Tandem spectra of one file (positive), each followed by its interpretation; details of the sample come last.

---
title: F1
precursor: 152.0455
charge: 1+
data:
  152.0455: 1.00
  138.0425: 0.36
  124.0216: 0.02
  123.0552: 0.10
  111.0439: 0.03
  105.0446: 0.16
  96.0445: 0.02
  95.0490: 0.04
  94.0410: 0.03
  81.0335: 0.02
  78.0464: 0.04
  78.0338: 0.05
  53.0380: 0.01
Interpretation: The ion is C6H6N3O2+. RT 0.2 min.

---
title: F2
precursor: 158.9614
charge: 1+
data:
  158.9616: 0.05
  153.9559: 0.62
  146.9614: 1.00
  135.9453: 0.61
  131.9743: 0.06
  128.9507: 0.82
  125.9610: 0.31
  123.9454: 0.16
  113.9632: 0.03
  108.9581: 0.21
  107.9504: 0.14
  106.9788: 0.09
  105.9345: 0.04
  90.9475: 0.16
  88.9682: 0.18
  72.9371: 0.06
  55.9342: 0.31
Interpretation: Likely inorganic or metal-containing ion. RT 1.9 min.

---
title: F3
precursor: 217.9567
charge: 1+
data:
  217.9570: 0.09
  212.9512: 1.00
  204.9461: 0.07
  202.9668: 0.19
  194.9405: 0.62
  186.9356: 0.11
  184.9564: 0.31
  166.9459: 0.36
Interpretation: Likely inorganic or metal-containing ion. RT 1.3 min.

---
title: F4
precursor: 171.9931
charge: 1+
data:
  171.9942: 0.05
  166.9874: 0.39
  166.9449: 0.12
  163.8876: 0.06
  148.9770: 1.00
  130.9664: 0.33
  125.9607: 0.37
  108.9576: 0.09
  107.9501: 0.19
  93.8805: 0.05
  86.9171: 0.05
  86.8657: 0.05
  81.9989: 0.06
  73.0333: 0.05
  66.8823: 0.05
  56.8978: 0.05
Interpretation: Likely inorganic or metal-containing ion. RT 1.9 min.

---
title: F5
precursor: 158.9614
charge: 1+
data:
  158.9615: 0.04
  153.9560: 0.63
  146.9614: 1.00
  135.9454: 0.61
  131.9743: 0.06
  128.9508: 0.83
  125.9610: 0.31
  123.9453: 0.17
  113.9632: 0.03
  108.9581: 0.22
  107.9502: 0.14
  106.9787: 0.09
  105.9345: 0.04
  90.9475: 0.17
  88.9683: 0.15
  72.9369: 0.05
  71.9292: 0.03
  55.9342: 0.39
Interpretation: Likely inorganic or metal-containing ion. RT 1.9 min.

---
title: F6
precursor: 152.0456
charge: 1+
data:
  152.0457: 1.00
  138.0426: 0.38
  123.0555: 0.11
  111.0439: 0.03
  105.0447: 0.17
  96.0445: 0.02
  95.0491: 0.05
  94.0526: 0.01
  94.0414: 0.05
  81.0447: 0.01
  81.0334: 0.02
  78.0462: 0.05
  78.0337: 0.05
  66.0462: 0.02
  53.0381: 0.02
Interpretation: The ion is C6H6N3O2+. RT 0.6 min.

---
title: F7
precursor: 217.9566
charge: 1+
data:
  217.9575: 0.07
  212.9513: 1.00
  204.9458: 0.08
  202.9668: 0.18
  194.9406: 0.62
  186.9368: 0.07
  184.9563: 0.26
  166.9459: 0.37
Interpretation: Likely inorganic or metal-containing ion. RT 2.0 min.

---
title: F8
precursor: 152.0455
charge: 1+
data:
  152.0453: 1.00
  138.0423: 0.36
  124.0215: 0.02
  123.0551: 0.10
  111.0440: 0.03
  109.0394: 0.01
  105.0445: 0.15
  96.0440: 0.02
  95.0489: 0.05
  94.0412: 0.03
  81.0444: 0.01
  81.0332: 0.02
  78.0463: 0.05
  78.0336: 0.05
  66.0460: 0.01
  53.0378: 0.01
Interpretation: The ion is C6H6N3O2+. RT 0.4 min.

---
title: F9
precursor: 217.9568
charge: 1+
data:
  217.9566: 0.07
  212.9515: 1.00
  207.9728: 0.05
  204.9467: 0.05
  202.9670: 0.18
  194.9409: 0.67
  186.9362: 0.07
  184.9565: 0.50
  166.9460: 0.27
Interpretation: Likely inorganic or metal-containing ion. RT 1.1 min.

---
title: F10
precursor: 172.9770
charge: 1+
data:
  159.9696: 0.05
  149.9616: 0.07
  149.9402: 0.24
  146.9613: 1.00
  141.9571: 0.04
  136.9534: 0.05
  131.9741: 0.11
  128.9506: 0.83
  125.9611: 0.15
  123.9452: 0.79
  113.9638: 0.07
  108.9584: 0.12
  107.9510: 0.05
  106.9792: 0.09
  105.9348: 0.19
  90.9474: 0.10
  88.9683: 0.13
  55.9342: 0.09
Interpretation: Likely inorganic or metal-containing ion. RT 0.9 min.

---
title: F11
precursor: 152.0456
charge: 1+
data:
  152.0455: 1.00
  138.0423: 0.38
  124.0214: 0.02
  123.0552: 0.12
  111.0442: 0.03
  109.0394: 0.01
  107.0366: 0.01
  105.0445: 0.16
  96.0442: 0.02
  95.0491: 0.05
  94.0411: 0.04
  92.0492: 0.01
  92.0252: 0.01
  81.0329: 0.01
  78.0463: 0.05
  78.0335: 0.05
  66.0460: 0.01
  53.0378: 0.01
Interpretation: The ion is C6H6N3O2+. RT 0.1 min.

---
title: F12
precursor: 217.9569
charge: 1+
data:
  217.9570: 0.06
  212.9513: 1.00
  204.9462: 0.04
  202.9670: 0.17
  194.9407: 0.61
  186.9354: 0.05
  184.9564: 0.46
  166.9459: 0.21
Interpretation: Likely inorganic or metal-containing ion. RT 1.1 min.

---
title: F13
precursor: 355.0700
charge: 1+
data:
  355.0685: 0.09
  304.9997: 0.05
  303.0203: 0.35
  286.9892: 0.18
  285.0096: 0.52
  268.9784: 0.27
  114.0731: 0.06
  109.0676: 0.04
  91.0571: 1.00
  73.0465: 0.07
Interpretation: Likely siloxane background ion. This scan alone may not settle the call. RT 0.3 min.

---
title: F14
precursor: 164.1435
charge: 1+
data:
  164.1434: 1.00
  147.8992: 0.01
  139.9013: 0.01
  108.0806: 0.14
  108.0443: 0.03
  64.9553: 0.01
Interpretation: Likely formula C11H17N ([M+H]+, ion C11H18N+). This scan alone may not settle the call. RT 1.4 min.
Peaks: 164.1434 C11H18N+ (precursor); 108.0806 C7H10N+ loss of C4H8

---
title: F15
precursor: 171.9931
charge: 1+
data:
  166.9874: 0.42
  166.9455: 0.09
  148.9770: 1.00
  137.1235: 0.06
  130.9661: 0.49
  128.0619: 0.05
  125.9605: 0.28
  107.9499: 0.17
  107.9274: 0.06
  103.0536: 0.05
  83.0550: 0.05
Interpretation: Likely inorganic or metal-containing ion. RT 2.0 min.

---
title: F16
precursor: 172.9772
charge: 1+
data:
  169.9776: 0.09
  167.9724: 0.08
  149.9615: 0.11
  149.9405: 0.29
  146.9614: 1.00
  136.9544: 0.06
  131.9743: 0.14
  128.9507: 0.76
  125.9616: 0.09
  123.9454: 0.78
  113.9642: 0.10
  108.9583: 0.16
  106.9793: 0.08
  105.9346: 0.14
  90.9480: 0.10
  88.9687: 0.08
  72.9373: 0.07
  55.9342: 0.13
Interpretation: Likely inorganic or metal-containing ion. RT 1.1 min.

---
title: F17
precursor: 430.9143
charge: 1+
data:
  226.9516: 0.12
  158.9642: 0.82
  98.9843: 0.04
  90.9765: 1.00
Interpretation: Probably not a sample metabolite as such: salt cluster ion, C6H6O12Na7+. RT 0.7 min.

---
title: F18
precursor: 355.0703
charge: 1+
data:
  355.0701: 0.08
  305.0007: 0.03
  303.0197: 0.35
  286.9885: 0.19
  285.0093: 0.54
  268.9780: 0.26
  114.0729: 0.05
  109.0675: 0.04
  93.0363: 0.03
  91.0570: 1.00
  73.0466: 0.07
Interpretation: Likely siloxane background ion. RT 0.1 min.

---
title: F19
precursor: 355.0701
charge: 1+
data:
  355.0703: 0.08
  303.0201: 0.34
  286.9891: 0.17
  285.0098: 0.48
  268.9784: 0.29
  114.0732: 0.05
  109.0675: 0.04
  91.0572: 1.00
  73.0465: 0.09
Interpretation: Likely siloxane background ion. RT 0.4 min.

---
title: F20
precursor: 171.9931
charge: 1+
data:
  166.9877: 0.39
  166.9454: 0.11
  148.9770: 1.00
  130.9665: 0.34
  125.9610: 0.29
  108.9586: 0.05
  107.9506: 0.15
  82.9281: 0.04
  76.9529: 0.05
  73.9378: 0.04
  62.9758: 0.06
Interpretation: Likely inorganic or metal-containing ion. RT 1.6 min.

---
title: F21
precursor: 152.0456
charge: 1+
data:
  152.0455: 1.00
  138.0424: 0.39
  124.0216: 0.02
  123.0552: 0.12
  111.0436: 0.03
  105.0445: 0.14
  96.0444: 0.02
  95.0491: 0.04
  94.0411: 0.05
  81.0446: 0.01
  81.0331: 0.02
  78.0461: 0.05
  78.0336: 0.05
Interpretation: The ion is C6H6N3O2+. RT 0.4 min.

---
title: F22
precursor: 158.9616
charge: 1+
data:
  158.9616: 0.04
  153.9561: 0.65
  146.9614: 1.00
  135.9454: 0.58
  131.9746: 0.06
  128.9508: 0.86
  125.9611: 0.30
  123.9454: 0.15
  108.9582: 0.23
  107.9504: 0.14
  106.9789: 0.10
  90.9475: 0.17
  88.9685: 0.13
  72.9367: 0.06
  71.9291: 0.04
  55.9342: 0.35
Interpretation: Likely inorganic or metal-containing ion. RT 1.1 min.

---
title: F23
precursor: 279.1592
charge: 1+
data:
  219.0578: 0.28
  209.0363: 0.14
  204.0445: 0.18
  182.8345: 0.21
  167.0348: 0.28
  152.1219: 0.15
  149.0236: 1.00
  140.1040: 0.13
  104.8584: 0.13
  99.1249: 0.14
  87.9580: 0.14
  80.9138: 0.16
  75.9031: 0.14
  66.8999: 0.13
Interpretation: The ion is C16H23O4+. RT 0.3 min.

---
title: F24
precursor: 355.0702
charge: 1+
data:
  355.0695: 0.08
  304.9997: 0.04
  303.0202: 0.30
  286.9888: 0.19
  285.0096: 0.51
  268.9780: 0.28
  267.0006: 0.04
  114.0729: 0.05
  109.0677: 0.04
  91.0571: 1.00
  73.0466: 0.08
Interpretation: Likely siloxane background ion. RT 0.2 min.

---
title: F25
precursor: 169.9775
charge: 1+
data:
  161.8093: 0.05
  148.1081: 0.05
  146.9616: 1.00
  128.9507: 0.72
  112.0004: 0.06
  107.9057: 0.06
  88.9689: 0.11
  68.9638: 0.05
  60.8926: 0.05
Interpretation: Likely inorganic or metal-containing ion. RT 1.2 min.

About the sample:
MS platform: Q Exactive
Study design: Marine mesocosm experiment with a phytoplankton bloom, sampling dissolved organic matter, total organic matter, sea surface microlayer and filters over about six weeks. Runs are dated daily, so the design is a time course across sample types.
Run details: run type: blank
Project: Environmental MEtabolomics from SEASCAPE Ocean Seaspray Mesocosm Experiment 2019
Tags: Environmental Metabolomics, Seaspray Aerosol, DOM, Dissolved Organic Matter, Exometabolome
